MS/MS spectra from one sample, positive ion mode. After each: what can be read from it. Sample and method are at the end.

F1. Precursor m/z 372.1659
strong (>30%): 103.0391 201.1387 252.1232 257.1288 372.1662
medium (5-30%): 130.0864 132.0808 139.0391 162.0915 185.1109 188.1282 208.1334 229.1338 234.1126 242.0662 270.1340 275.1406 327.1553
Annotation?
C17H26NO8+; most likely C17H25NO8 as [M+H]+. No structure assigned. This scan alone may not settle the call. Estimated probability 0.89. RT = 2.6 min.
Annotated peaks: 103.0391 C4H7O3+; 130.0864 C6H12NO2+; 132.0808 C9H10N+; 139.0391 C7H7O3+; 162.0915 C10H12NO+; 188.1282 C9H18NO3+; 208.1334 C12H18NO2+; 234.1126 C13H16NO3+; 242.0662 C10H12NO6+; 252.1232 C13H18NO4+; 270.1340 C13H20NO5+; 372.1662 C17H26NO8+ precursor

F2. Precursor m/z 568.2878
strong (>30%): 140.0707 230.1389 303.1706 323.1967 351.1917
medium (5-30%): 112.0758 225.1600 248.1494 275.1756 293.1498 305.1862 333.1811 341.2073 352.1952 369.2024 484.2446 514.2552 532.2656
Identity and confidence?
Losses from the precursor: 2 H2O to 532.2656. Low-mass fragments fit 140.0707 C7H10NO2+, 112.0758 C6H10NO+. Tentative formulas, best first: C27H42N3O10+ (score 0.19, explains 94%). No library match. RT = 2.6 min

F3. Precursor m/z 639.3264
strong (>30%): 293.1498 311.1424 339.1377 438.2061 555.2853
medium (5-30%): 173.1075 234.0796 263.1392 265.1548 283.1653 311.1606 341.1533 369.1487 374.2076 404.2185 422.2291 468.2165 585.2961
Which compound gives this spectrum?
Losses from the precursor: 3 H2O to 585.2961. Low-mass fragments fit 173.1075 C11H13N2+. No formula scored well. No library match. RT = 2.9 min

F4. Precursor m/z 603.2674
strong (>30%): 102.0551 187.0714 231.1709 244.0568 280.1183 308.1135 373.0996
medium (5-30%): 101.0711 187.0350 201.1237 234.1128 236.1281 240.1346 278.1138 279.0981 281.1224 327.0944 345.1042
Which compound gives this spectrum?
Low-mass fragments fit 102.0551 C4H8NO2+, 101.0711 C4H9N2O+. No formula scored well. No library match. RT = 2.6 min

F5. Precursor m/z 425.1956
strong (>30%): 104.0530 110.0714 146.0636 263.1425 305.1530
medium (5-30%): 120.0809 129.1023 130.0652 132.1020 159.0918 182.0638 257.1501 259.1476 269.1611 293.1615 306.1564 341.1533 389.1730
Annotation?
Losses from the precursor: C6H10O5 to 263.1425. Low-mass fragments fit 159.0918 C10H11N2+, 132.1020 C6H14NO2+, 130.0652 C9H8N+, 129.1023 C6H13N2O+, 120.0809 C8H10N+, 110.0714 C5H8N3+. Commonly read as 159.0918 (tryptophan immonium), 110.0714 (histidine immonium), though other structures fit. No formula scored well. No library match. RT = 2.8 min

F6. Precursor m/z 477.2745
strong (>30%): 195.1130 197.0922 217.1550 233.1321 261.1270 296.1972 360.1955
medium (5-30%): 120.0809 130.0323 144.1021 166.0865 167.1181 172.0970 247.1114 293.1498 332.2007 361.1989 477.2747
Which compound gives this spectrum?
Low-mass fragments fit 172.0970 C8H14NO3+, 167.1181 C9H15N2O+, 144.1021 C7H14NO2+, 120.0809 C8H10N+. Tentative formulas, best first: C29H37N2O4+ (score 0.47, explains 86%). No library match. RT = 3.0 min

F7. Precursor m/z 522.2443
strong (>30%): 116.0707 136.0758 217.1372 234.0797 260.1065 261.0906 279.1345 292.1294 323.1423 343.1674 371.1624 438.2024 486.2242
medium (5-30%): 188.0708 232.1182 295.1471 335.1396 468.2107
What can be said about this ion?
Losses from the precursor: 2 H2O to 486.2242. Low-mass fragments fit 136.0758 C8H10NO+, 116.0707 C5H10NO2+. Commonly read as 136.0758 (tyrosine immonium), though other structures fit. No formula scored well. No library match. RT = 2.6 min

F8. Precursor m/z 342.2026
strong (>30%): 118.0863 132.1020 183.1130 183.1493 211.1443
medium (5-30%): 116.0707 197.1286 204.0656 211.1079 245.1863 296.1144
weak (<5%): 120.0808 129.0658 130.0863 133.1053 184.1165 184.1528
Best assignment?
C16H28N3O5+; most likely C16H27N3O5 as [M+H]+. No structure assigned. Estimated probability 0.80. RT = 2.8 min.
Annotated peaks: 116.0707 C5H10NO2+; 118.0863 C5H12NO2+; 129.0658 C5H9N2O2+; 132.1020 C6H14NO2+; 183.1130 C9H15N2O2+; 183.1493 C10H19N2O+; 197.1286 C10H17N2O2+; 211.1079 C10H15N2O3+; 211.1443 C11H19N2O2+; 245.1863 C12H25N2O3+

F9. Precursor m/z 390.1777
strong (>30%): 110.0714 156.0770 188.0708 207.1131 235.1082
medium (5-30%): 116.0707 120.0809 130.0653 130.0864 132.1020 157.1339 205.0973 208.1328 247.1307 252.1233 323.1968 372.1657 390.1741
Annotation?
[M+H]+ of C18H23N5O5; a weak lead is NC(CO)C(=O)NC(Cc1ccccc1)C(=O)NC(Cc1cnc[nH]1)C(=O)O or something close to it. Estimated probability 0.52. RT = 3.0 min.
Ranked candidates for C18H23N5O5 [M+H]+: NC(CO)C(=O)NC(Cc1ccccc1)C(=O)NC(Cc1cnc[nH]1)C(=O)O 0.33; CC(N)C(=O)NC(Cc1ccc(O)cc1)C(=O)NC(Cc1cnc[nH]1)C(=O)O 0.03; something else 0.64
Annotated peaks: 110.0714 C5H8N3+; 116.0707 C5H10NO2+; 120.0809 C8H10N+; 130.0653 C9H8N+; 130.0864 C6H12NO2+; 132.1020 C6H14NO2+; 156.0770 C6H10N3O2+; 157.1339 C8H17N2O+; 188.0708 C11H10NO2+; 205.0973 C11H13N2O2+; 207.1131 C11H15N2O2+; 208.1328 C12H18NO2+; 235.1082 C12H15N2O3+; 252.1233 C13H18NO4+; 372.1657 C18H22N5O4+; 390.1741 C18H24N5O5+ precursor

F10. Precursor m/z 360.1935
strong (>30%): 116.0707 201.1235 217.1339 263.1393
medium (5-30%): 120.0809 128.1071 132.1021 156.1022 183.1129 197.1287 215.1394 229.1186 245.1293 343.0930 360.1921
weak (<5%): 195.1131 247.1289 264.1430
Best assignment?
C19H26N3O4+; most likely C19H25N3O4 as [M+H]+. No structure assigned. Estimated probability 0.72. RT = 2.6 min.
Annotated peaks: 116.0707 C5H10NO2+; 120.0809 C8H10N+; 128.1071 C7H14NO+; 132.1021 C6H14NO2+; 156.1022 C8H14NO2+; 183.1129 C9H15N2O2+; 195.1131 C10H15N2O2+; 197.1287 C10H17N2O2+; 201.1235 C9H17N2O3+; 215.1394 C10H19N2O3+; 217.1339 C13H17N2O+; 229.1186 C10H17N2O4+; 245.1293 C14H17N2O2+; 263.1393 C14H19N2O3+; 360.1921 C19H26N3O4+ precursor

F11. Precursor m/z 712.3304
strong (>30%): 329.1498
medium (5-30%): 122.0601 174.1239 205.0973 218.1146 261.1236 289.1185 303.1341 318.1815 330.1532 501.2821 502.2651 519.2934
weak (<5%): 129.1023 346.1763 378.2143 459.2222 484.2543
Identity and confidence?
Low-mass fragments fit 174.1239 C7H16N3O2+, 122.0601 C7H8NO+. No formula scored well. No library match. RT = 2.7 min

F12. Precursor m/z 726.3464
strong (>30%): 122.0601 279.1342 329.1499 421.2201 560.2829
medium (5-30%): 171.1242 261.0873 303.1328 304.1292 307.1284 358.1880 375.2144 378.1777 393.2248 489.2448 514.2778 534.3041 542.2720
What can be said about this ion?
Low-mass fragments fit 171.1242 C7H15N4O+, 122.0601 C7H8NO+. No formula scored well. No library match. RT = 2.7 min

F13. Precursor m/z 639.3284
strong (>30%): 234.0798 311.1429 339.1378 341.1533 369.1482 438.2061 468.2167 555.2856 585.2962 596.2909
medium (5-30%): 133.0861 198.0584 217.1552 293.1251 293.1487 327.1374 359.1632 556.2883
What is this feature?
Losses from the precursor: 3 H2O to 585.2962. Low-mass fragments fit 133.0861 C6H13O3+. Commonly read as 133.0861 (polyethylene glycol unit), though other structures fit. No formula scored well. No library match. RT = 3.0 min

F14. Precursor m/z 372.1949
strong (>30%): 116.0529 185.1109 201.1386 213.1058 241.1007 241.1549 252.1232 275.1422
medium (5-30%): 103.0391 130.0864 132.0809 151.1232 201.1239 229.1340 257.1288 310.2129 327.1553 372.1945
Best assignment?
C17H30N3O4S+; most likely C17H29N3O4S as [M+H]+. No structure assigned. This scan alone may not settle the call. Estimated probability 0.76. RT = 2.6 min.
Annotated peaks: 103.0391 C4H7O3+; 116.0529 C5H10NS+; 130.0864 C6H12NO2+; 132.0809 C9H10N+; 151.1232 C9H15N2+; 185.1109 C9H17N2S+; 201.1239 C9H17N2O3+; 201.1386 C13H17N2+; 213.1058 C10H17N2OS+; 229.1340 C14H17N2O+; 241.1007 C11H17N2O2S+; 241.1549 C12H21N2O3+; 252.1232 C13H18NO4+; 257.1288 C15H17N2O2+; 275.1422 C12H23N2O3S+; 310.2129 C16H28N3O3+; 372.1945 C17H30N3O4S+ precursor

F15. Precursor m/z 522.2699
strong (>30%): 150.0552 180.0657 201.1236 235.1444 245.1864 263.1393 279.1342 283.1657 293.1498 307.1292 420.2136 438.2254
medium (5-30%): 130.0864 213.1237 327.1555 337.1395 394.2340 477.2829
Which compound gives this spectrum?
Low-mass fragments fit 130.0864 C6H12NO2+. No formula scored well. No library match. RT = 2.8 min

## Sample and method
Sample origin: Tumebacillus sp. BK434
Instrument: Q Exactive
Preparation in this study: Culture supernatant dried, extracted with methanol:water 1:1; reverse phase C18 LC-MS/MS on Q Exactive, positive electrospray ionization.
Extract: methanol-water (1:1)
Strain: Tumebacillus sp. BK434
Material: culture supernatant
Method: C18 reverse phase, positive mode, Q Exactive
Medium: R2A
Project: Populus trees 153 microbial isolates
Accession: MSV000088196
